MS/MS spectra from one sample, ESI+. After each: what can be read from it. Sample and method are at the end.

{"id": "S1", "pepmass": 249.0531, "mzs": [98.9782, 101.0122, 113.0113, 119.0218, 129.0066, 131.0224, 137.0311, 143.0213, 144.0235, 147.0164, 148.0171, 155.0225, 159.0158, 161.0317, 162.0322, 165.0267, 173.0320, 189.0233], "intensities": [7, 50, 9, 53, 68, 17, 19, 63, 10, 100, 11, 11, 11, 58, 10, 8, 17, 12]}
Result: Probably not a sample metabolite as such: calcium adduct ion, CaC11H14N2Cl+. Retention 0.3 min.

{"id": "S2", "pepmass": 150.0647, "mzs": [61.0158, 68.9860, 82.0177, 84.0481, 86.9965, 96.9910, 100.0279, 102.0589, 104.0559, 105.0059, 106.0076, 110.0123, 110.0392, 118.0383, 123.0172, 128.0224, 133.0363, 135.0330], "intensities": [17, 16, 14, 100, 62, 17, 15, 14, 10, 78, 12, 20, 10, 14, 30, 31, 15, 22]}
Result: Mass differences fit CH4O to 118.0383, C2H7N to 105.0059. Retention 0.3 min.

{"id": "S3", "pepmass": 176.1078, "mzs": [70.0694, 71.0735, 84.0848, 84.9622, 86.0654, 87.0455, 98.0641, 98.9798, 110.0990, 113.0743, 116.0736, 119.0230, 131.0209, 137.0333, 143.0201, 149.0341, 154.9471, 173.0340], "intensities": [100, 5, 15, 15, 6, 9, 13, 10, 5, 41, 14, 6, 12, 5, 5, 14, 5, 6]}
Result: Tentative composition C11H14NO+. Another ion of the same compound would help confirm this. Some main peaks are unassigned, so the spectrum may be mixed. Retention 0.4 min.

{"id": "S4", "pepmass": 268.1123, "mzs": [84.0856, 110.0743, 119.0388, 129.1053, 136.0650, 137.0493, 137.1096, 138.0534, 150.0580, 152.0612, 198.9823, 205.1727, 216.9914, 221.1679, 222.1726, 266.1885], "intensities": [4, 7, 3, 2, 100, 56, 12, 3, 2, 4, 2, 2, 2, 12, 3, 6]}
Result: Small ions: 137.1096 C8H13N2+. Tentative formulas, best first: C12H18N3O2S+ (56% of fragment height). Retention 0.6 min.

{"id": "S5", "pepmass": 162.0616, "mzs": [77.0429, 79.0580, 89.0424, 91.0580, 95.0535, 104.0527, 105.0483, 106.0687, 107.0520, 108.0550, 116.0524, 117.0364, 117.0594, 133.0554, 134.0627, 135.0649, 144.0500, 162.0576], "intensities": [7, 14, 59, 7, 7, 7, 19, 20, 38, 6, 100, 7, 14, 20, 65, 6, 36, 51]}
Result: C6H12NO2S+; most likely C6H11NO2S as [M+H]+. No structure assigned. Retention 0.8 min.
Peaks: 77.0429: C3H9S+ (loss of C3H3NO2); 89.0424: C4H9S+ (loss of C2H3NO2); 91.0580: C4H11S+ (loss of C2HNO2); 104.0527: C4H10NS+ (loss of C2H2O2); 106.0687: C4H12NS+ (loss of C2O2); 107.0520: C4H11OS+ (loss of C2HNO); 116.0524: C5H10NS+ (loss of CH2O2); 117.0364: C5H9OS+ (loss of CH3NO); 144.0500: C6H10NOS+ (loss of H2O); 162.0576: C6H12NO2S+ precursor

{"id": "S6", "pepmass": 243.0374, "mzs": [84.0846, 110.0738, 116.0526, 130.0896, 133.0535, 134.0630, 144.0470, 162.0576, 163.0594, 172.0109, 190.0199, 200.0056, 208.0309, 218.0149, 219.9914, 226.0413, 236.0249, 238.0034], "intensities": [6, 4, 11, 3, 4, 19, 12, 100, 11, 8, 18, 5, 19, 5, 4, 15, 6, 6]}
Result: Tentative formulas, best first: C10H12ClN2OS+ (56% of fragment height). Retention 0.8 min.

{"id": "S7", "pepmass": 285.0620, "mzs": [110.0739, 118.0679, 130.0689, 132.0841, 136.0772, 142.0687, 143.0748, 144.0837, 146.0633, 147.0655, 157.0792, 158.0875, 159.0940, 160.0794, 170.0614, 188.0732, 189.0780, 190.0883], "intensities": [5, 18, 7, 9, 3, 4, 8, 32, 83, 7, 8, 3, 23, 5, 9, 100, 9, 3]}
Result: Tentative composition C11H14N2O5P+. A better scan would help confirm this. Some main peaks are unassigned, so the spectrum may be mixed. Retention 1.2 min.

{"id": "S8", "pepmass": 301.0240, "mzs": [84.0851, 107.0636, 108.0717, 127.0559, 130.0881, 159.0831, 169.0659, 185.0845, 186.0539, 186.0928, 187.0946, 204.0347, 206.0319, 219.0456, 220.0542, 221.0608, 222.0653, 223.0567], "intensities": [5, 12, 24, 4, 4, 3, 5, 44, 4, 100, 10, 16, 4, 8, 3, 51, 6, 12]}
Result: Tentative formulas, best first: C12H14ClN2OS2+ (65% of fragment height). Retention 1.3 min.

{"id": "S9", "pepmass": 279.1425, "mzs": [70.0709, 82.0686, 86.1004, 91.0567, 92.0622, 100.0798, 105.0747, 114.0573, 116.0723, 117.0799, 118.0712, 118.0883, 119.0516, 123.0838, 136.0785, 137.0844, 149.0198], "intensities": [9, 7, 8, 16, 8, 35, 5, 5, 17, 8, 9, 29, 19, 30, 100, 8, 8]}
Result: Small ions: 118.0883 C5H12NO2+, 116.0723 C5H10NO2+. Retention 1.7 min.

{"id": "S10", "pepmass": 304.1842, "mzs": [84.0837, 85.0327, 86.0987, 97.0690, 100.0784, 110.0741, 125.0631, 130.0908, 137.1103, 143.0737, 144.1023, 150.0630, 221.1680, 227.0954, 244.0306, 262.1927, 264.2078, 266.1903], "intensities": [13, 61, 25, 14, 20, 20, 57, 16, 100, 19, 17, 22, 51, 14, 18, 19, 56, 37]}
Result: No annotation. Retention 2.5 min.

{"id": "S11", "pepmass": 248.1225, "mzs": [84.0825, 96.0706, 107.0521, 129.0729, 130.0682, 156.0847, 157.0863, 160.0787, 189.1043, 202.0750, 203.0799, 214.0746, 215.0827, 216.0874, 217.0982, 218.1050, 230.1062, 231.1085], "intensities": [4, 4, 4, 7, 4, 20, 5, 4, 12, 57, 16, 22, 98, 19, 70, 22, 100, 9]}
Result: Reads as metal adduct ion. Retention 2.5 min.

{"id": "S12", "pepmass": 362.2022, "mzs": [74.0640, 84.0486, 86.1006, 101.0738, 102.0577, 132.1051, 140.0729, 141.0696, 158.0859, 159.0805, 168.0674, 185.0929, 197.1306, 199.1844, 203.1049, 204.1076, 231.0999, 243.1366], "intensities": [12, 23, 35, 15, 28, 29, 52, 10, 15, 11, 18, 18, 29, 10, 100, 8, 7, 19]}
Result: Small ions: 140.0729 C7H10NO2+. Retention 2.6 min.

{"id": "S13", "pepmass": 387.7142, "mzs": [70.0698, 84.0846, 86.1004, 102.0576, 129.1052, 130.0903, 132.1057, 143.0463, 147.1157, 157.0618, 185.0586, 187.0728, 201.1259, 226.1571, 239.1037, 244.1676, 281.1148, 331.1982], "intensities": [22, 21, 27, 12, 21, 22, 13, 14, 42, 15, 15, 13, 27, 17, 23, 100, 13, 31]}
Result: Unknown. Retention 2.6 min.

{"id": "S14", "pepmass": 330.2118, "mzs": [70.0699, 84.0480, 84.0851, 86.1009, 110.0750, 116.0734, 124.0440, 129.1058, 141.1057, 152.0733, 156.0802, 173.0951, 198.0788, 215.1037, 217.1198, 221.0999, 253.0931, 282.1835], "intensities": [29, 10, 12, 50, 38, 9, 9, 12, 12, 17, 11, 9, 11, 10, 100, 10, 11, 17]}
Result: Unassigned. Retention 2.6 min.

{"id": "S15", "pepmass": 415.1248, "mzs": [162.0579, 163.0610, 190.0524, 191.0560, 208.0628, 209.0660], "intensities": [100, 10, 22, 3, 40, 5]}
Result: Tentative formulas, best first: C23H19N4O2S+ (100% of fragment height). Retention 2.7 min.

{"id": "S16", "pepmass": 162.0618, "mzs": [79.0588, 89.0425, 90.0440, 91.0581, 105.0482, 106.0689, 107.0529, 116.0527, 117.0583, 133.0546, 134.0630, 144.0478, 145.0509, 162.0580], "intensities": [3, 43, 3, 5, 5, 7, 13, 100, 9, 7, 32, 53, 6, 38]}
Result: C6H12NO2S+; most likely C6H11NO2S as [M+H]+. No structure assigned. Retention 2.7 min.
Peaks: 89.0425: C4H9S+ (loss of C2H3NO2); 91.0581: C4H11S+ (loss of C2HNO2); 106.0689: C4H12NS+ (loss of C2O2); 107.0529: C4H11OS+ (loss of C2HNO); 116.0527: C5H10NS+ (loss of CH2O2); 134.0630: C5H12NOS+ (loss of CO); 144.0478: C6H10NOS+ (loss of H2O); 162.0580: C6H12NO2S+ precursor

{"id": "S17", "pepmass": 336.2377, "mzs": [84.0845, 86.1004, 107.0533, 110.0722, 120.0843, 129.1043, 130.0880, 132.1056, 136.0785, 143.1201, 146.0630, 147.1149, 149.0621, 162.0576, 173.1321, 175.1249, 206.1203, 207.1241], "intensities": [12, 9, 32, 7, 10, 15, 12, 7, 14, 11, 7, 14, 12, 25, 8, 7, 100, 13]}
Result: Small ions: 143.1201 C7H15N2O+, 129.1043 C6H13N2O+. Retention 2.8 min.

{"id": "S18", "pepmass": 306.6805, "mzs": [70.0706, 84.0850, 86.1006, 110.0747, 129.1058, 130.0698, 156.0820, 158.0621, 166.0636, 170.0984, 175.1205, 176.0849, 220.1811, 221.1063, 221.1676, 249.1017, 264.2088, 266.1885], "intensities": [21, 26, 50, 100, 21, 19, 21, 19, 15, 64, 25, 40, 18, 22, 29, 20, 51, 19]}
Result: No annotation. Retention 2.9 min.

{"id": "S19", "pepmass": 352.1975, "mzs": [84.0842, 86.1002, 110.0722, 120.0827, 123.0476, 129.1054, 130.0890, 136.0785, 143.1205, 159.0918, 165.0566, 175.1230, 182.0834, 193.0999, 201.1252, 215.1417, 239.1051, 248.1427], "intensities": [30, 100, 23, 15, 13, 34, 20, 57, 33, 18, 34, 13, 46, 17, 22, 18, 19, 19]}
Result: No confident match or formula. Retention 2.9 min.

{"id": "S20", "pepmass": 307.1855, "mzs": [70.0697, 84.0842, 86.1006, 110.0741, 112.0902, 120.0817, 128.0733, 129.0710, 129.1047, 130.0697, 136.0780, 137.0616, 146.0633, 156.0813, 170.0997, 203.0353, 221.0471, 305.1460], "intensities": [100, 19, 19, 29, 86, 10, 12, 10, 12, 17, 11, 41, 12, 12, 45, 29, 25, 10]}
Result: Small ions: 129.0710 C10H9+, 120.0817 C8H10N+. Retention 2.9 min.

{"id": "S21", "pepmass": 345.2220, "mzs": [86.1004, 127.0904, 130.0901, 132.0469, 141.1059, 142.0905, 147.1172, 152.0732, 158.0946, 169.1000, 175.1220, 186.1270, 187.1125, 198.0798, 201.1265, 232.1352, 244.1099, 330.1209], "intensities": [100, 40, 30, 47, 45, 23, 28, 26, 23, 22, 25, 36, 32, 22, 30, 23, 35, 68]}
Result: Not annotated. Retention 2.9 min.

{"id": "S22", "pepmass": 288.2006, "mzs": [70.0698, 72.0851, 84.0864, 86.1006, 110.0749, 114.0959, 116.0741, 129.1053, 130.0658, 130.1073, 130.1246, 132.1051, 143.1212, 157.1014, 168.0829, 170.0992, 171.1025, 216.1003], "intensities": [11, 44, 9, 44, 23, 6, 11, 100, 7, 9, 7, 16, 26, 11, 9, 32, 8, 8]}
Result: Small ions: 130.1246 C7H16NO+. Retention 3.0 min.

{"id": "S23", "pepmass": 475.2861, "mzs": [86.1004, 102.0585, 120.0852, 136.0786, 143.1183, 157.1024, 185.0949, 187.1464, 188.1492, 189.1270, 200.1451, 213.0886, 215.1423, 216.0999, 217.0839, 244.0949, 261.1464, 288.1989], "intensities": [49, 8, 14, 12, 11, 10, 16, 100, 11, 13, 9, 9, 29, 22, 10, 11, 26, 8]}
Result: Small ions: 157.1024 C12H13+. Retention 3.0 min.

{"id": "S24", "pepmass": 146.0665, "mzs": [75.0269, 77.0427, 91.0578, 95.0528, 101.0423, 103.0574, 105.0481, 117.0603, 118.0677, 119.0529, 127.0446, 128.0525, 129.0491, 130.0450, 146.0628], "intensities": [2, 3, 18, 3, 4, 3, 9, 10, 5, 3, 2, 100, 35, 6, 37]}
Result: C6H12NOS+; most likely C6H11NOS as [M+H]+. No structure assigned. Retention 3.1 min.
Peaks: 91.0578: C4H11S+ (loss of C2HNO); 128.0525: C6H10NS+ (loss of H2O); 146.0628: C6H12NOS+ precursor

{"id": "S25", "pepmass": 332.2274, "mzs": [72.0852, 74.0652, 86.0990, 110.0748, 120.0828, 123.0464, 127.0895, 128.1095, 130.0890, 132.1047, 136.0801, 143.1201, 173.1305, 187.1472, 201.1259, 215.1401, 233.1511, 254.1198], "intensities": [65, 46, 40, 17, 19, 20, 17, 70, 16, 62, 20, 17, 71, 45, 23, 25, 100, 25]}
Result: Not annotated. Retention 3.1 min.

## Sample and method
Acquired on: impact
Run type: pooled QC
Method: LC-MS C18 positive ESI, maXis Impact
MassIVE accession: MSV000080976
